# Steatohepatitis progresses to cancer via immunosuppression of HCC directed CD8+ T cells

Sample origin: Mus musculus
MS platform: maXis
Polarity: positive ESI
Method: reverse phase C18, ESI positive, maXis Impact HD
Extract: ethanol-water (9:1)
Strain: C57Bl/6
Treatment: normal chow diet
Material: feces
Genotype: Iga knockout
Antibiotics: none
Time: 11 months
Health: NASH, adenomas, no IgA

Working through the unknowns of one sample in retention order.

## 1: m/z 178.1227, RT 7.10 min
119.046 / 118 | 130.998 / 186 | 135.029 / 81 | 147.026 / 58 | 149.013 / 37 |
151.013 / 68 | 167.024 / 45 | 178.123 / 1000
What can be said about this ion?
Tentative composition C11H16NO+.

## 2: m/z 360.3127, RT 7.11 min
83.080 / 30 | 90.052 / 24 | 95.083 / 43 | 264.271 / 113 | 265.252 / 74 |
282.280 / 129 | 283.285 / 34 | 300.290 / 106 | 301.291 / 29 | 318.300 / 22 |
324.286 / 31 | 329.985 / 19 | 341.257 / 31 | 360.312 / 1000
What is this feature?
Tentative composition C20H42NO4+.

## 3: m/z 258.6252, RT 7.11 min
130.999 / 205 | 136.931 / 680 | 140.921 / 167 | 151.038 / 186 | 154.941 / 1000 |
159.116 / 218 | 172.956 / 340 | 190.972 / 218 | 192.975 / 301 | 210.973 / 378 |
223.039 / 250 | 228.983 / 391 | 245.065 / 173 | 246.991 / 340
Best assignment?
Likely inorganic or metal-containing ion. A better scan would help confirm this.

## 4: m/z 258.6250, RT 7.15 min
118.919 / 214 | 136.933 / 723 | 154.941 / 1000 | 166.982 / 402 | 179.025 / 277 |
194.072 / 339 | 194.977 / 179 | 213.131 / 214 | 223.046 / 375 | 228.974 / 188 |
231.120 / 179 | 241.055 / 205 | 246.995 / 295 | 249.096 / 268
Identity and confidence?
Likely inorganic or metal-containing ion. A better scan would help confirm this.

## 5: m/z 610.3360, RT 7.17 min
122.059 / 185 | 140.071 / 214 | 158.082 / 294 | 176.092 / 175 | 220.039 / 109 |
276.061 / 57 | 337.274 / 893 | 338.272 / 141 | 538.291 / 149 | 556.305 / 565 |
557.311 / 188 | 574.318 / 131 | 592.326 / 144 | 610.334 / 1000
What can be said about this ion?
Tentative composition C28H53NO11P+.
Fragment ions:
  122.059: C7H8NO+
  140.071: C7H10NO2+
  158.082: C7H12NO3+
  176.092: C7H14NO4+
  276.061: C10H15NO6P+
  337.274: C21H37O3+
  538.291: C28H45NO7P+
  556.305: C28H47NO8P+
  574.318: C28H49NO9P+
  592.326: C28H51NO10P+
  610.334: C28H53NO11P+ precursor

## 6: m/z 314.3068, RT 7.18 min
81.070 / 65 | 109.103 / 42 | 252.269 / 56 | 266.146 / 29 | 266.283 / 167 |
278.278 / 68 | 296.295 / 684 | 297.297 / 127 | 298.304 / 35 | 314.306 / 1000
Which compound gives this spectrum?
Ion C19H40NO2+, likely [M+H]+ of C19H39NO2; structure open.
Fragment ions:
  81.070: C6H9+
  252.269: C17H34N+
  266.283: C18H36N+
  296.295: C19H38NO+
  314.306: C19H40NO2+ precursor

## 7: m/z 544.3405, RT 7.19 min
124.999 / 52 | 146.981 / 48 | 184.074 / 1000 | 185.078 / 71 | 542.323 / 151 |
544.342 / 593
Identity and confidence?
Tentatively the lipid LPC 20:4 (C28H50NO7P, [M+H]+).
Fragment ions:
  124.999: C2H6O4P+
  184.074: C5H15NO4P+
  544.342: C28H51NO7P+ precursor

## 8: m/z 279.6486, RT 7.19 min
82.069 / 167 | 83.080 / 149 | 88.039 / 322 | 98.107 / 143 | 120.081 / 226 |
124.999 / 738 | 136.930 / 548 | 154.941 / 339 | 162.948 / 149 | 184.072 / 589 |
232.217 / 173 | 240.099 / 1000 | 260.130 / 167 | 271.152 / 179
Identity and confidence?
Unassigned.
